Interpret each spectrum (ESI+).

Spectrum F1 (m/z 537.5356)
strong (>30%): 282.279 [C18H36NO+]
medium (5-30%): 299.305 [C18H39N2O+] 283.282 281.296 [C18H37N2+]
weak (<5%): 300.310 537.535 [precursor] 284.286 310.310 254.249
Interpretation: Tentatively N-[2-(hexadecanoylamino)ethyl]hexadecanamide, CCCCCCCCCCCCCCCC(=O)NCCNC(=O)CCCCCCCCCCCCCCC or a related isomer (C34H68N2O2, [M+H]+). Class: Fatty Acyls. (p = 0.68). Eluted at 12.0 min.
Possible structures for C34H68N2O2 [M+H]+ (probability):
N-[2-(hexadecanoylamino)ethyl]hexadecanamide, CCCCCCCCCCCCCCCC(=O)NCCNC(=O)CCCCCCCCCCCCCCC (0.68)
something else (0.32)

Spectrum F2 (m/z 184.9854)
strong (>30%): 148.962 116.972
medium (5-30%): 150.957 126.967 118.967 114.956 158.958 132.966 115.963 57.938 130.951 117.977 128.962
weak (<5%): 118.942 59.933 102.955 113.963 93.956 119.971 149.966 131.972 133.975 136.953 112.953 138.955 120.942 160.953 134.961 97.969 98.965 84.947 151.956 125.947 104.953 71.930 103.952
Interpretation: Reads as inorganic or metal-containing ion. (p = 0.80). Eluted at 13.2 min.

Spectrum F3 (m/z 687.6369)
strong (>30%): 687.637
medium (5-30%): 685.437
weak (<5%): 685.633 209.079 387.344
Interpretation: The ion is C42H84N2NaO3+. Another ion of the same compound would help confirm this. Eluted at 11.3 min.

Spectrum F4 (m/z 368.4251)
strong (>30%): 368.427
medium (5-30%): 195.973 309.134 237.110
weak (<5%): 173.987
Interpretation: Ion formula probably C25H54N+. Eluted at 12.0 min.

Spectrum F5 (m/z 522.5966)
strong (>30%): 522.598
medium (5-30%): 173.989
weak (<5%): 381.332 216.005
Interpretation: The ion is C36H76N+. Eluted at 12.3 min.

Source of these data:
Mass spectrometer: maXis
Method: C18 UHPLC, positive mode, maXis Impact
Run type: blank
Study: GFOP - Food - Beverage - plate28 beverage
